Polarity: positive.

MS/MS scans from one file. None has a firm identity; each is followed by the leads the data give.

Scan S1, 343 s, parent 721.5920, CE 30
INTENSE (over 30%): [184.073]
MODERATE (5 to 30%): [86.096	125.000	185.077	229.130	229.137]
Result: Composition C40H83NO7P+; not identified further. Class: Glycerophospholipids. What was isolated is the M+1 isotope of that ion.

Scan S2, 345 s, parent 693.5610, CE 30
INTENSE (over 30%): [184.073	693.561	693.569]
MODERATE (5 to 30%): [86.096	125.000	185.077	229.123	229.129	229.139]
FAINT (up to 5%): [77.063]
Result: [M+H]+ of PC O-30:0, C38H78NO7P. What was isolated is the M+1 isotope of that ion.

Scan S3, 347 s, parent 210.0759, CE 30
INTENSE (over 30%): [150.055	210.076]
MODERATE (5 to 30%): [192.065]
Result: Tentative composition C10H12NO4+.
Annotated peaks: m/z 150.055 C8H8NO2+; m/z 192.065 C10H10NO3+; m/z 210.076 precursor

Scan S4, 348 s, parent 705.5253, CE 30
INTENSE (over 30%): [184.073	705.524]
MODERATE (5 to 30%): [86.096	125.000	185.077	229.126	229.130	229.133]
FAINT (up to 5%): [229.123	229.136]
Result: [M+H]+ of PC 30:1, C38H74NO8P. What was isolated is the M+1 isotope of that ion.

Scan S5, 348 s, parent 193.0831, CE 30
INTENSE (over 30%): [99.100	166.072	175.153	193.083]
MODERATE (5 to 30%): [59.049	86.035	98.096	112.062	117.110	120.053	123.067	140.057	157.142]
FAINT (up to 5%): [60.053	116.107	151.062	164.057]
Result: Neutral losses: HCN to 166.072. By mass alone: 166.072 C6H8N5O+, 164.057 C6H6N5O+, 123.067 C5H7N4+, 116.107 C6H14NO+, 59.049 C3H7O+.

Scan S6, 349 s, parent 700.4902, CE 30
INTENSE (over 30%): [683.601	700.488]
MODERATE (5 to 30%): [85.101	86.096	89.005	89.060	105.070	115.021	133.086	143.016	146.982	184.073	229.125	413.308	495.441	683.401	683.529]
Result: Tentative composition C36H72NNaO8P+. Another ion of the same compound would help confirm this.

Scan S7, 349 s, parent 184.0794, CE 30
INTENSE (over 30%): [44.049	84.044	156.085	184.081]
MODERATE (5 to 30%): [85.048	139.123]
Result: Composition C8H11N2O3+; not identified further. What was isolated is the M+1 isotope of that ion.

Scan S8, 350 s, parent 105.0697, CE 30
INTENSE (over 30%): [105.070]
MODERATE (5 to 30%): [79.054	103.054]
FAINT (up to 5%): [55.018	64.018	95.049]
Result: Composition C8H9+; not identified further.
